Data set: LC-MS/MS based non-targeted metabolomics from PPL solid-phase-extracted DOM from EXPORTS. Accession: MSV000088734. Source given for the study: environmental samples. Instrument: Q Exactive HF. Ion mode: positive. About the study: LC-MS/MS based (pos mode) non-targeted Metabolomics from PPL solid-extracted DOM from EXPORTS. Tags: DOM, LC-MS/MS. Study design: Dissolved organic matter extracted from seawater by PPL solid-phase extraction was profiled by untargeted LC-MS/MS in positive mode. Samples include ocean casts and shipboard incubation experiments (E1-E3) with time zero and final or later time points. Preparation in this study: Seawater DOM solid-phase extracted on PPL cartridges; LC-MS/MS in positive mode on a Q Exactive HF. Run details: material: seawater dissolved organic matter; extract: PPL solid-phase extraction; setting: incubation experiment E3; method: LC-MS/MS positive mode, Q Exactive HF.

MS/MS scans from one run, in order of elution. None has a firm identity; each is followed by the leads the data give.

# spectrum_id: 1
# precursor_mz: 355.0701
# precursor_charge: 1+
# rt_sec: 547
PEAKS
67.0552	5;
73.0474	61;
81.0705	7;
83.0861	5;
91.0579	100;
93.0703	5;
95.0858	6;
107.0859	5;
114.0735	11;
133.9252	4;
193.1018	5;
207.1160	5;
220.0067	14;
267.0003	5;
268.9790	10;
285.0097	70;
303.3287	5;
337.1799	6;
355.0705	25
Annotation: Likely siloxane background ion.

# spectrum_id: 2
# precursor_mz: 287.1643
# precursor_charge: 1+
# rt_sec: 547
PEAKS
69.0702	7 [C5H9+];
81.0701	6 [C6H9+];
84.9156	5;
93.0707	7 [C7H9+];
105.0697	10 [C8H9+];
107.0858	7 [C8H11+];
119.0857	6 [C9H11+];
145.1006	7;
147.0806	6 [C10H11O+];
149.0962	7 [C10H13O+];
157.1009	11 [C12H13+];
159.0806	100 [C11H11O+];
159.1167	7 [C12H15+];
171.0802	18 [C12H11O+];
171.1171	6 [C13H15+];
185.0962	22 [C13H13O+];
185.1318	8;
189.1252	7;
199.1116	7 [C14H15O+ loss of C4H8O2];
199.1469	8;
223.1490	7 [C17H19+ loss of CH2O2 + H2O];
227.1428	16 [C16H19O+ loss of C2H4O2];
241.1581	21;
241.1922	8;
245.1511	7;
269.1532	11;
269.1867	9;
287.1643	49 [C18H23O3+ precursor]
Annotation: C18H23O3+; most likely C18H22O3 as [M+H]+. No structure assigned.
Ranked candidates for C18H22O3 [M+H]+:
0.10 Cc1ccc2c(c1)C(=O)CC1C(C)(C(=O)O)CCCC21C
0.05 CC(=O)c1ccc2c(c1)C1(C)CCCC2(C)C1CC(=O)O
0.85 not listed

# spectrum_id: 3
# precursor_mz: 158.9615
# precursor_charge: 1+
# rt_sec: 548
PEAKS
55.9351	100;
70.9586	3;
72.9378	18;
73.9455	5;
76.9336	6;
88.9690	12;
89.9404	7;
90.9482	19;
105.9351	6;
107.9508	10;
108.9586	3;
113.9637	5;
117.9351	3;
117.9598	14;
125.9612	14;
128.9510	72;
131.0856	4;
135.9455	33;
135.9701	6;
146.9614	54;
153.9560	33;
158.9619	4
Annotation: Likely inorganic or metal-containing ion.

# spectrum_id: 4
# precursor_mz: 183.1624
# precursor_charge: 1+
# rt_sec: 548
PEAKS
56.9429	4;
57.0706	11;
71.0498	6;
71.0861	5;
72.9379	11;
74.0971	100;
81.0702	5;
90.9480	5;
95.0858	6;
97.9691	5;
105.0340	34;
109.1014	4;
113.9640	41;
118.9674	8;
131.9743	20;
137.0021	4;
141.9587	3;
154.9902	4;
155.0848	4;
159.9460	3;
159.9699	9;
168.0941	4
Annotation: Low-mass fragments fit 74.0971 C4H12N+. No formula scored well. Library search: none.

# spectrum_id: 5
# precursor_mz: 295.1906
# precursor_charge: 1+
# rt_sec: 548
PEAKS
55.0185	6 [C3H3O+];
57.0706	59 [C4H9+];
73.0290	12 [C3H5O2+];
83.0499	5 [C5H7O+];
83.0861	20 [C6H11+];
85.0290	100 [C4H5O2+];
95.0858	4 [C7H11+];
101.0238	63 [C4H5O3+];
119.0862	5 [C9H11+];
121.1015	9 [C9H13+];
123.0807	5 [C8H11O+];
133.1013	17 [C10H13+];
137.0598	10 [C8H9O2+];
137.0960	4 [C9H13O+];
139.1118	29 [C9H15O+];
147.1172	6 [C11H15+];
151.1117	4 [C10H15O+];
161.0964	13 [C11H13O+];
165.0550	15 [C9H9O3+];
175.1118	43 [C12H15O+];
179.1068	13 [C11H15O2+];
193.1225	38 [C12H17O2+];
195.1747	4 [C13H23O+];
203.1067	14;
221.1173	84 [C13H17O3+ loss of C4H10O];
239.1273	14;
249.1849	4;
295.1925	4 [C17H27O4+ precursor]
Annotation: C17H27O4+; most likely C17H26O4 as [M+H]+. No structure assigned.

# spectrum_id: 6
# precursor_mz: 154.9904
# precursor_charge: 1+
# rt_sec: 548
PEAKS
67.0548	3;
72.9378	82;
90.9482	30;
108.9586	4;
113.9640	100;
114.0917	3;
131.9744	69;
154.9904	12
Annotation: Likely inorganic or metal-containing ion.

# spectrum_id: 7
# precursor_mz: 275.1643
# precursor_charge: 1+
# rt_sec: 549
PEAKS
57.0706	10 [C4H9+];
83.9217	4;
105.0707	5 [C8H9+];
109.1016	4 [C8H13+];
119.0858	6 [C9H11+];
143.0857	5 [C11H11+];
145.1013	5 [C11H13+];
159.1177	6 [C12H15+];
187.1124	5 [C13H15O+ loss of C4H8O2];
187.1474	5;
215.1063	7;
215.1442	6 [C15H19O+ loss of C2H4O2];
217.9560	19;
219.1014	17 [C13H15O3+ loss of C4H8];
257.1553	6 [C17H21O2+ loss of H2O];
275.1647	100 [C17H23O3+ precursor]
Annotation: The ion is C17H23O3+.
Ranked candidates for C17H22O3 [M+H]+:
0.29 CC(=O)C1=C(C)C2C(=O)OC3CCC(C)(C)C(=C1)C32C
0.71 not listed

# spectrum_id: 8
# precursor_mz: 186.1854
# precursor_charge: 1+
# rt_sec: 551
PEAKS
55.9352	4;
57.0706	11 [C4H9+];
69.0704	1 [C5H9+];
71.0498	1 [C4H7O+];
71.0861	3 [C5H11+];
72.9377	1;
74.0607	5 [C3H8NO+];
83.0861	2 [C6H11+];
85.0654	1;
85.1015	1 [C6H13+];
88.0762	22 [C4H10NO+ loss of C7H14];
90.9482	1;
95.0858	1 [C7H11+ loss of C4H13NO];
100.0762	1;
102.0918	11 [C5H12NO+ loss of C6H12];
105.9350	1;
113.9639	1;
116.1073	3 [C6H14NO+ loss of C5H10];
118.9429	1;
123.9456	1;
128.9509	2;
130.1229	1 [C7H16NO+ loss of C4H8];
135.9452	1;
146.9613	1;
153.9565	1;
163.9405	2;
181.9507	3;
186.1853	100 [C11H24NO+ precursor]
Annotation: Likely undecanamide, CCCCCCCCCCC(N)=O or a close isomer (C11H23NO, [M+H]+).
Ranked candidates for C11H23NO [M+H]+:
0.72 undecanamide, CCCCCCCCCCC(N)=O
0.28 not listed

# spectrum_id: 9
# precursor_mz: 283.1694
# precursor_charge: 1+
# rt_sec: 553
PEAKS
57.0704	11 [C4H9+];
69.0704	8 [C5H9+];
74.0969	18;
81.0700	8 [C6H9+];
105.0708	8 [C8H9+];
109.1014	8 [C8H13+];
117.0702	14 [C9H9+];
119.0853	10 [C9H11+];
121.1012	18 [C9H13+];
133.1011	11 [C10H13+];
135.0809	6 [C9H11O+];
137.0962	83 [C9H13O+];
145.0648	100 [C10H9O+];
147.0801	9 [C10H11O+];
147.1163	17;
157.1017	6 [C12H13+];
175.1109	7;
181.1014	11 [C14H13+];
183.0822	7;
195.1170	7 [C15H15+ loss of C4H8O2];
199.1116	8 [C14H15O+ loss of C5H8O];
209.1318	11;
223.1125	7 [C16H15O+ loss of C3H8O];
223.1468	13;
237.1632	8;
265.1574	7;
268.9779	18;
283.1685	51 [C19H23O2+ precursor]
Annotation: C19H23O2+; most likely C19H22O2 as [M+H]+. No structure assigned.

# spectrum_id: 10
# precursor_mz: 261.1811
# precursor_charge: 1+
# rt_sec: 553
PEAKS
59.0372	36;
60.0451	7 [C2H6NO+];
69.0703	5 [C5H9+];
72.0450	100 [C3H6NO+];
81.0703	8 [C6H9+];
86.0605	29 [C4H8NO+];
95.0862	6 [C7H11+];
97.1015	5 [C7H13+];
98.0734	18;
100.0760	16 [C5H10NO+];
101.0837	5;
105.0701	5 [C8H9+];
107.0857	10 [C8H11+];
114.0914	21 [C6H12NO+];
119.0860	6 [C9H11+];
121.1009	6 [C9H13+];
128.1073	53 [C7H14NO+];
139.1113	5 [C9H15O+];
142.1228	42 [C8H16NO+];
156.1388	10 [C9H18NO+];
157.1008	5;
159.1166	9;
161.1327	5;
173.0965	8;
173.1323	6;
185.1785	23;
187.1119	9;
215.1789	5
Annotation: C12H25N2O4+; most likely C12H24N2O4 as [M+H]+. No structure assigned.

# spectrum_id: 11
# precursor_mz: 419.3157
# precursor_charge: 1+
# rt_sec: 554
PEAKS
57.0706	42 [C4H9+];
58.0039	6;
71.0862	100 [C5H11+];
74.0971	35;
85.1019	56 [C6H13+];
104.0106	6;
109.1004	7;
148.0103	7;
149.0236	86 [C8H5O3+];
151.0521	6;
189.1266	7;
303.3263	8;
348.3405	7
Annotation: C26H43O4+; most likely C26H42O4 as [M+H]+. No structure assigned.
Ranked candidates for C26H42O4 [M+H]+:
0.30 Diisononyl phthalate, CC(C)CCCCCCOC(=O)c1ccccc1C(=O)OCCCCCCC(C)C
0.05 Bis(3,5,5-trimethylhexyl) phthalate, CC(CCOC(=O)c1ccccc1C(=O)OCCC(C)CC(C)(C)C)CC(C)(C)C
0.03 bis(2,4-dimethylheptyl) benzene-1,2-dicarboxylate, CCCC(C)CC(C)COC(=O)c1ccccc1C(=O)OCC(C)CC(C)CCC
0.62 not listed

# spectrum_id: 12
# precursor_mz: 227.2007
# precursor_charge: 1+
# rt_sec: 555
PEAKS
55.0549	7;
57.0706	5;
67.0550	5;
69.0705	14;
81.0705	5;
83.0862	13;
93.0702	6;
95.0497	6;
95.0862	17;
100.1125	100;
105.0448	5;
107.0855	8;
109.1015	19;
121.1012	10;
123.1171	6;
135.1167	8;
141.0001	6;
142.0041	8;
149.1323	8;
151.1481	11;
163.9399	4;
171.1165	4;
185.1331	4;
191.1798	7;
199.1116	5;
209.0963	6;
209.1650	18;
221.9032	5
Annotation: C14H27O2+; most likely C14H26O2 as [M+H]+. No structure assigned.

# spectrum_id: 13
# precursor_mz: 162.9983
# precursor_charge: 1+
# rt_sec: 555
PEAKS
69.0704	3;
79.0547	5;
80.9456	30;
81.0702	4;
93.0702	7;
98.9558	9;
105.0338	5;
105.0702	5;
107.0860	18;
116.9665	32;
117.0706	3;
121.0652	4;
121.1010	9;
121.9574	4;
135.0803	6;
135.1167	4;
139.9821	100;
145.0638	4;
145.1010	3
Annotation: Likely inorganic or metal-containing ion. This scan alone may not settle the call.

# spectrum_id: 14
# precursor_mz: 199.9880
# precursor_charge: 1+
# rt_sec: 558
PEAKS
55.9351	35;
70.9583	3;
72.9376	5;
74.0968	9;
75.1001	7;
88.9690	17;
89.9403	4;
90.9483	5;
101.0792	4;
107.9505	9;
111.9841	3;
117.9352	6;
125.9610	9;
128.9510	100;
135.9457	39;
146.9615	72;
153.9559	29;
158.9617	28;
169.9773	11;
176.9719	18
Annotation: Likely inorganic or metal-containing ion.

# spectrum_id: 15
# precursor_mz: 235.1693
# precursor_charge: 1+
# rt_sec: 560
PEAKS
57.0706	19 [C4H9+];
80.9484	6;
81.0705	7 [C6H9+];
91.0549	8 [C7H7+];
93.0706	7 [C7H9+];
95.0861	13 [C7H11+];
105.0704	7 [C8H9+];
107.0860	8 [C8H11+];
119.0857	18 [C9H11+];
121.1017	16 [C9H13+];
133.1015	14 [C10H13+];
147.0806	14 [C10H11O+ loss of C5H12O];
147.1171	11 [C11H15+ loss of C4H8O2];
161.0961	9 [C11H13O+ loss of C4H10O];
161.1329	11 [C12H17+ loss of C3H6O2];
175.0757	20;
175.1121	15 [C12H15O+ loss of C3H8O];
175.1481	9 [C13H19+ loss of C2H4O2];
177.1277	7 [C12H17O+ loss of C3H6O];
179.0704	14;
179.1064	45 [C11H15O2+ loss of C4H8];
188.0838	7;
189.0932	6;
189.1282	9 [C13H17O+ loss of C2H6O];
189.1642	7 [C14H21+ loss of CH2O2];
217.1222	100;
217.1579	7;
235.1695	76 [C15H23O2+ precursor]
Annotation: C15H23O2+; most likely C15H22O2 as [M+H]+. No structure assigned.

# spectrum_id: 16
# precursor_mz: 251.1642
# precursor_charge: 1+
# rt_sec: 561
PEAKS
57.0706	98 [C4H9+ (*C(C)(C)C)];
139.0390	22 [C7H7O3+];
195.1015	100 [C11H15O3+ (*c1cc(C(=O)O)cc(C(C)(C)C)c1O)];
251.1640	71 [C15H23O3+ precursor]
Annotation: Likely 3,5-Di-Tert-Butyl-4-Hydroxybenzoic Acid, CC(C)(C)c1cc(C(=O)O)cc(C(C)(C)C)c1O (C15H22O3, [M+H]+). Class: Benzene and substituted derivatives.
Ranked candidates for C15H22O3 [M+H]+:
0.70 3,5-Di-Tert-Butyl-4-Hydroxybenzoic Acid, CC(C)(C)c1cc(C(=O)O)cc(C(C)(C)C)c1O
0.30 not listed

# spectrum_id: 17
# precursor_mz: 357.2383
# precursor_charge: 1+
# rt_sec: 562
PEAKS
55.0550	7 [C4H7+];
74.0971	6 [C4H12N+];
91.0579	7;
95.0862	7 [C7H11+];
105.0704	7 [C8H9+];
131.0862	7 [C10H11+];
142.0866	55 [C7H12NO2+];
145.1017	6 [C11H13+];
171.1168	6 [C13H15+];
185.0969	7 [C13H13O+];
223.1468	7;
255.1700	55;
311.2025	9;
325.1712	8;
325.2126	100 [C17H29N2O4+ loss of CH4O];
339.1971	8
Annotation: C18H33N2O5+; most likely C18H32N2O5 as [M+H]+. No structure assigned.

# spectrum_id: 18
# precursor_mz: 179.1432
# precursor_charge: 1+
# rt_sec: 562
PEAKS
67.0551	10 [C5H7+];
81.0703	15 [C6H9+ loss of C6H10O];
95.0495	8 [C6H7O+ loss of C6H12];
95.0861	42 [C7H11+ loss of C5H8O];
96.8967	31;
105.0702	14 [C8H9+ loss of C4H10O];
107.0858	13 [C8H11+ loss of C4H8O];
109.0651	9 [C7H9O+ loss of C5H10];
109.1015	20 [C8H13+ loss of C4H6O];
118.9677	10;
119.0856	19 [C9H11+ loss of C3H8O];
121.1012	20 [C9H13+ loss of C3H6O];
123.0806	22 [C8H11O+ loss of C4H8];
123.1168	10 [C9H15+ loss of C3H4O];
128.9509	10;
133.1015	12 [C10H13+ loss of C2H6O];
135.1170	15 [C10H15+ loss of C2H4O];
137.0960	55 [C9H13O+ loss of C3H6];
137.1325	28 [C10H17+ loss of C2H2O];
137.9229	43;
146.9616	14;
155.9335	84;
155.9747	12;
161.0959	9;
161.1328	12 [C12H17+ loss of H2O];
163.0749	11;
173.9443	9;
179.1431	100 [C12H19O+ precursor]
Annotation: C12H19O+; most likely C12H18O as [M+H]+. No structure assigned.

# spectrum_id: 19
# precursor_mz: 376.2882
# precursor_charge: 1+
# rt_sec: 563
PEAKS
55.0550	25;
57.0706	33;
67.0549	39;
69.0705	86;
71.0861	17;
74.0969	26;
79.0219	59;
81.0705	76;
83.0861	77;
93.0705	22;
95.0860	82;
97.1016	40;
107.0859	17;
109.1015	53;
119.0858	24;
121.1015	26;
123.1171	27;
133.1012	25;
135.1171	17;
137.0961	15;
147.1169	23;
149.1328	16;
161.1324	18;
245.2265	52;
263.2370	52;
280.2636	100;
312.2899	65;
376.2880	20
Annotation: Formula candidates: C20H42NO3S+, score 0.63. Top candidate: [M+H]+ of C20H41NO3S. If C20H42NO3S+: main product ions: 312.2899 C19H38NO2+, 280.2636 C18H34NO+, 263.2370 C18H31O+, 245.2265 C18H29+, 161.1324 C12H17+, 149.1328 C11H17+, 147.1169 C11H15+, 137.0961 C9H13O+, 135.1171 C10H15+, 133.1012 C10H13+, 123.1171 C9H15+, 121.1015 C9H13+, 119.0858 C9H11+, 109.1015 C8H13+, 107.0859 C8H11+, 97.1016 C7H13+, 95.0860 C7H11+, 93.0705 C7H9+, 83.0861 C6H11+, 81.0705 C6H9+, 79.0219 C2H7OS+, 74.0969 C4H12N+, 71.0861 C5H11+, 69.0705 C5H9+, 67.0549 C5H7+, 57.0706 C4H9+, 55.0550 C4H7+. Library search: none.
